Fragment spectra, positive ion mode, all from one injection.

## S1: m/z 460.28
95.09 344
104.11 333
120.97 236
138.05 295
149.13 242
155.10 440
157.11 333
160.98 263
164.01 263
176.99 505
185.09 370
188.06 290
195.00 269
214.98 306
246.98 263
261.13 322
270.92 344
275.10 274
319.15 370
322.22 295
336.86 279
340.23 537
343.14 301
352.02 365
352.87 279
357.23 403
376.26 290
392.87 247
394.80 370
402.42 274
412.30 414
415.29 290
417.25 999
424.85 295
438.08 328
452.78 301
Best ion formula, uncertain: C21H44NNaO6P+. Another ion of the same compound would help confirm this. It comes off at 383 s.

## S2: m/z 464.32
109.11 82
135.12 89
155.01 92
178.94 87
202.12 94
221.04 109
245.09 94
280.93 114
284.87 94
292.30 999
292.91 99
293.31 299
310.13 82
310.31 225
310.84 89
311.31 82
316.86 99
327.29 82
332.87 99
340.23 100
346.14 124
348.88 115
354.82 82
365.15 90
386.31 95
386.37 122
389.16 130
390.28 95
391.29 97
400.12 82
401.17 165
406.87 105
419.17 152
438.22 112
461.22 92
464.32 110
Best ion formula, uncertain: C23H47NO6P+. A better scan would help confirm this. It comes off at 387 s.

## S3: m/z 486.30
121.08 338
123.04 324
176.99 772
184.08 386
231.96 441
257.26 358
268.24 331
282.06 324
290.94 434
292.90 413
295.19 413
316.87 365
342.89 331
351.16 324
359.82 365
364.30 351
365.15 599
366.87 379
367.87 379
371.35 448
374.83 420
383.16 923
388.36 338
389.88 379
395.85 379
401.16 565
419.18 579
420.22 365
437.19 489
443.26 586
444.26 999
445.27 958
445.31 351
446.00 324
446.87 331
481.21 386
Best ion formula, uncertain: C23H46NNaO6P+. Another ion of the same compound would help confirm this. It comes off at 390 s.

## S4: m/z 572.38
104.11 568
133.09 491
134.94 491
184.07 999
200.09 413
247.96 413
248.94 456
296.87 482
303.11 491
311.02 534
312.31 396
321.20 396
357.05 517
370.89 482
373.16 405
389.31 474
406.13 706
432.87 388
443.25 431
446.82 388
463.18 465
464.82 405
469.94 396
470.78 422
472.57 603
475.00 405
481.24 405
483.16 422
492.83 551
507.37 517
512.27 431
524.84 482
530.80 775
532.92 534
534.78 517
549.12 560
Ion formula C30H55NO7P+; adduct and structure open. A better scan would help confirm this. It comes off at 392 s.

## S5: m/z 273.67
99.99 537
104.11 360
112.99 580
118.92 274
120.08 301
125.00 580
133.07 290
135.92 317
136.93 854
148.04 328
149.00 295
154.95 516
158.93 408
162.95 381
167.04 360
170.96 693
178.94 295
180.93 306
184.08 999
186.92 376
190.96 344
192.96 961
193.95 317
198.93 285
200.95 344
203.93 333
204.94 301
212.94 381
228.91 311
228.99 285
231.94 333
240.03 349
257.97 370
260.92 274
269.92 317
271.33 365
Likely inorganic or metal-containing ion. It comes off at 392 s.

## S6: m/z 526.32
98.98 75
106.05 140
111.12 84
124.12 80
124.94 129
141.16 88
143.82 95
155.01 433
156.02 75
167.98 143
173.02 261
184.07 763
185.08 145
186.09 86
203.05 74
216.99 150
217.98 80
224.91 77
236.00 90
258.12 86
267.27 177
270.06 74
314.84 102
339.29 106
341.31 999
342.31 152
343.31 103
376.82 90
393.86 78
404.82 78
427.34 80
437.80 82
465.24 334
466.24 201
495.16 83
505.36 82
Best ion formula, uncertain: C24H49NO9P+. It comes off at 404 s.

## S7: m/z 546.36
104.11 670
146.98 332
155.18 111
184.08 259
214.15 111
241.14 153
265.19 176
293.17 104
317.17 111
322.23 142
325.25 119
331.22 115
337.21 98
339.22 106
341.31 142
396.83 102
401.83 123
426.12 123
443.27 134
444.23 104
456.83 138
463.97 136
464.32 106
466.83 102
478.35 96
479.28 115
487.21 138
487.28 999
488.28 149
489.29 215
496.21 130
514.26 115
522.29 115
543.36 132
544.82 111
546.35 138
Best ion formula, uncertain: C26H54NNaO7P+. A better scan would help confirm this. It comes off at 414 s.

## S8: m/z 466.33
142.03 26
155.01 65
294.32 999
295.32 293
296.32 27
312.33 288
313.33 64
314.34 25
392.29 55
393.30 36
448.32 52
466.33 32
Ion formula C23H49NO6P+; adduct and structure open. It comes off at 415 s.

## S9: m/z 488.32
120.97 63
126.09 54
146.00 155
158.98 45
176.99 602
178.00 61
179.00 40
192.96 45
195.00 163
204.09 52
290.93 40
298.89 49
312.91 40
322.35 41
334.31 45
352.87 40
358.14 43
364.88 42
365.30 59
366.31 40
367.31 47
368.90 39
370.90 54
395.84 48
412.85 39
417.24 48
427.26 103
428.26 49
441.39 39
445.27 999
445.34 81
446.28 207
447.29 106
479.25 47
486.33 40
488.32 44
Best ion formula, uncertain: C23H48NNaO6P+. It comes off at 415 s.

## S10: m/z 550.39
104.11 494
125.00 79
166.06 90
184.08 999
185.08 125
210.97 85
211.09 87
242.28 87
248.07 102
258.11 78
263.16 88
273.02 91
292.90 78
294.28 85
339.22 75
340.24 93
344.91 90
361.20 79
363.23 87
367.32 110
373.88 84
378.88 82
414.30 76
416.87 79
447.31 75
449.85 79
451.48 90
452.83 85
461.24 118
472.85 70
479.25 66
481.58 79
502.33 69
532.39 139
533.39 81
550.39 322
A weak lead: LPC 20:1, C28H56NO7P, [M+H]+. It comes off at 418 s.

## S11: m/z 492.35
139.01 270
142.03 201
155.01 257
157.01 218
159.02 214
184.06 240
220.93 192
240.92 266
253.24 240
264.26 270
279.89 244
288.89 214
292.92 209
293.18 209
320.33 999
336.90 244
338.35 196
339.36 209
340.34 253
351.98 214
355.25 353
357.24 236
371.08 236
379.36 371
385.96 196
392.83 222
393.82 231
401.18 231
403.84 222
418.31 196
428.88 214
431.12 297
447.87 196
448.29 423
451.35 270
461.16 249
Ion formula C25H51NO6P+; adduct and structure open. A better scan would help confirm this. It comes off at 424 s.

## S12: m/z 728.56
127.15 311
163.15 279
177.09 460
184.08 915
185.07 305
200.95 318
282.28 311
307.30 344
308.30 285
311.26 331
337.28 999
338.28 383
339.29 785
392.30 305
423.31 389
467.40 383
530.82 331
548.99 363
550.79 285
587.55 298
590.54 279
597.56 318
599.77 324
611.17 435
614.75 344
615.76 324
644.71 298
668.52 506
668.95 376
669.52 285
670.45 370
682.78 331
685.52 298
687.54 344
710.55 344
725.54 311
Best ion formula, uncertain: C41H79NO7P+. It comes off at 439 s.

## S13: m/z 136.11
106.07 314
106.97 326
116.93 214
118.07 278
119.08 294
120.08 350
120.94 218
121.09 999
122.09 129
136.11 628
Best ion formula, uncertain: C9H14N+. It comes off at 446 s.

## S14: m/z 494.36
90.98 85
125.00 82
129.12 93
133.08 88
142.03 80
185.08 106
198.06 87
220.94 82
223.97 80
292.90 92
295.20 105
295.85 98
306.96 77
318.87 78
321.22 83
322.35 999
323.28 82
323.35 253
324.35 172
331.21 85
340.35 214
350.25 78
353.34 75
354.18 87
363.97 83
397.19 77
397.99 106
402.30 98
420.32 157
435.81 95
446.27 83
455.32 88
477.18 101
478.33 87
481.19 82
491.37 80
Best ion formula, uncertain: C25H53NO6P+. A better scan would help confirm this. It comes off at 456 s.

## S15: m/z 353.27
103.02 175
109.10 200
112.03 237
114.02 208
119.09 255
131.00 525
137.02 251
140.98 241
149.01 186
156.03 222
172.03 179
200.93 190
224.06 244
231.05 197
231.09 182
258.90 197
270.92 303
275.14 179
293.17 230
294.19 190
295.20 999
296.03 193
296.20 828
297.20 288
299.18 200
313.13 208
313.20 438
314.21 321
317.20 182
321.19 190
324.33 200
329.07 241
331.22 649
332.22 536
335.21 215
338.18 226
Best ion formula, uncertain: C19H38NaO4+. Another ion of the same compound would help confirm this. It comes off at 457 s.

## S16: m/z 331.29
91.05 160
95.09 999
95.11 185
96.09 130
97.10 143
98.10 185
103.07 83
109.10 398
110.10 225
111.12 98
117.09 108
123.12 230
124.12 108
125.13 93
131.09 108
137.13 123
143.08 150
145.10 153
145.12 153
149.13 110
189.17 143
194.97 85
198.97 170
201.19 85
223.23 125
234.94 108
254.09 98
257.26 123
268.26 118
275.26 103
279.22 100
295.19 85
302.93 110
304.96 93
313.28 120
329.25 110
Best ion formula, uncertain: C19H39O4+. A better scan would help confirm this. It comes off at 459 s.

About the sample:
Organism or sample type: Homo sapiens
Acquired on: maXis
Method: maXis qTOF, positive mode
Clinical group: cystic fibrosis
Material: sputum
Extract: ethyl acetate then methanol
Study: 4y longitudinal
